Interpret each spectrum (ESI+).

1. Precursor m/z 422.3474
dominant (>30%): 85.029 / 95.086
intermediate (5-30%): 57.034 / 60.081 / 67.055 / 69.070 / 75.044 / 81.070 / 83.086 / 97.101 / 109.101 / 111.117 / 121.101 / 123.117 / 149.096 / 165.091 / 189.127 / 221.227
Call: Likely formula C22H44O6 ([M+NH4]+, ion C22H48NO6+). Another ion of the same compound would help confirm this. (p = 0.85). Eluted at 312 s.

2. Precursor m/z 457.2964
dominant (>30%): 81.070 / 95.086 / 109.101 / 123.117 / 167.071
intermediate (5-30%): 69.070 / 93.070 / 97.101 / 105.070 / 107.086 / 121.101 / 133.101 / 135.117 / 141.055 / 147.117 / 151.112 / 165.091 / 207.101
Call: Best ion formula, uncertain: C28H41O5+. (p = 0.78). Eluted at 365 s.

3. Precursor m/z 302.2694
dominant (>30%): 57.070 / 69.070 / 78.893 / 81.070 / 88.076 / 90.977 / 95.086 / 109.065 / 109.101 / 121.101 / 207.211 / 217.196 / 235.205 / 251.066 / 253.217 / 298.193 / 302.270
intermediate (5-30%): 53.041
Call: Best ion formula, uncertain: C17H36NO3+. (p = 0.55). Eluted at 381 s.
Candidates for C17H32O3 [M+NH4]+, with the chance of each: 0.05 2-Methoxy-6Z-hexadecenoic acid, CCCCCCCCCC=CCCCC(OC)C(=O)O; 0.05 methyl 15-oxohexadecanoate, COC(=O)CCCCCCCCCCCCCC(C)=O; 0.90 none of these

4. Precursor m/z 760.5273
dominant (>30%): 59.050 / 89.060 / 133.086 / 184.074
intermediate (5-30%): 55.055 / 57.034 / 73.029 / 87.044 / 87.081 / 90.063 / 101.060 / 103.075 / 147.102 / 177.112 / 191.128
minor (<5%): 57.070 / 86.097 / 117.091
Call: Best ion formula, uncertain: C44H75NO7P+. Another ion of the same compound would help confirm this. (p = 0.59). Eluted at 402 s.

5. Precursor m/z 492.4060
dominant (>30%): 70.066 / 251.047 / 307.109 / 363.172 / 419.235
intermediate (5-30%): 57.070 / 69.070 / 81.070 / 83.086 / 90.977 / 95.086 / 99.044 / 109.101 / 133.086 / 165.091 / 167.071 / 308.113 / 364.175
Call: Best ion formula, uncertain: C30H54NO4+. A better scan would help confirm this. Much of the strong signal is not assigned to this ion. Eluted at 404 s.

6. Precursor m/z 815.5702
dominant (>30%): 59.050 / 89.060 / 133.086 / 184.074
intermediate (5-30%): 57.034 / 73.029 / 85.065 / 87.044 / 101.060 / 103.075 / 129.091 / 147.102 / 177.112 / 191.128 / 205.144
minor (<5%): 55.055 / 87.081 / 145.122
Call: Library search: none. No formula scored well. Low-mass fragments fit 133.086 C6H13O3+, 103.075 C5H11O2+, 89.060 C4H9O2+, 87.044 C4H7O2+, 59.050 C3H7O+. Possible markers: 133.086 (polyethylene glycol unit), 89.060 (polyethylene glycol unit). Eluted at 405 s.

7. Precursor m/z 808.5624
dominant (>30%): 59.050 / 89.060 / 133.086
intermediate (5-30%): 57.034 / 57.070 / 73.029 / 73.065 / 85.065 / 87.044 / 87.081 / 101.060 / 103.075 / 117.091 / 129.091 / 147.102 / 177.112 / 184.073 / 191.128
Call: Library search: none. No formula scored well. Low-mass fragments fit 133.086 C6H13O3+, 103.075 C5H11O2+, 89.060 C4H9O2+, 87.044 C4H7O2+, 59.050 C3H7O+. Possible markers: 133.086 (polyethylene glycol unit), 89.060 (polyethylene glycol unit). Eluted at 427 s.

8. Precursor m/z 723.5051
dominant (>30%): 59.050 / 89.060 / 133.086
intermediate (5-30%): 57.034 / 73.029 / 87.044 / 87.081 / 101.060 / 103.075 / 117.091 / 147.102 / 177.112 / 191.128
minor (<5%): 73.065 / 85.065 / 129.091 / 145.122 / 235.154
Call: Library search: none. Candidate ion formulas, none certain: C41H71O10+ (score 0.85, explains 100%). Top candidate: [M+H]+ of C41H70O10. Under C41H71O10+: fragments: 103.075 C5H11O2+, 87.044 C4H7O2+, 73.029 C3H5O2+, 59.050 C3H7O+. Eluted at 428 s.

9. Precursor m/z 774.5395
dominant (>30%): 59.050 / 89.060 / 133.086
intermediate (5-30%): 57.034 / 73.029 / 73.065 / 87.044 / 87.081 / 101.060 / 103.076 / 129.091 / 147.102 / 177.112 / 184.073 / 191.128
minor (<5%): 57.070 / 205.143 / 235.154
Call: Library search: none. No formula scored well. Low-mass fragments fit 133.086 C6H13O3+, 103.076 C5H11O2+, 89.060 C4H9O2+, 87.044 C4H7O2+, 59.050 C3H7O+. Possible markers: 133.086 (polyethylene glycol unit), 89.060 (polyethylene glycol unit). Eluted at 494 s.

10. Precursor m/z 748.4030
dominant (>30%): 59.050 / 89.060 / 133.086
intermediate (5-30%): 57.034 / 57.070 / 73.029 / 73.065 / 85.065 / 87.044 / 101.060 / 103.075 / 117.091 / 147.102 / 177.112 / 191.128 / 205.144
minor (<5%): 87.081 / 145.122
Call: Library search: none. Candidate ion formulas, none certain: C38H58N3O12+ (score 0.13, explains 97%). Low-mass fragments fit 133.086 C6H13O3+, 89.060 C4H9O2+, 87.044 C4H7O2+, 73.029 C3H5O2+, 59.050 C3H7O+. Possible markers: 133.086 (polyethylene glycol unit), 89.060 (polyethylene glycol unit). Eluted at 495 s.

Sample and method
Sample origin: Mus musculus
Instrument: Q Exactive
This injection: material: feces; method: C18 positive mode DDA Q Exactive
Project: Maternal Infant Mouse Antibiotics
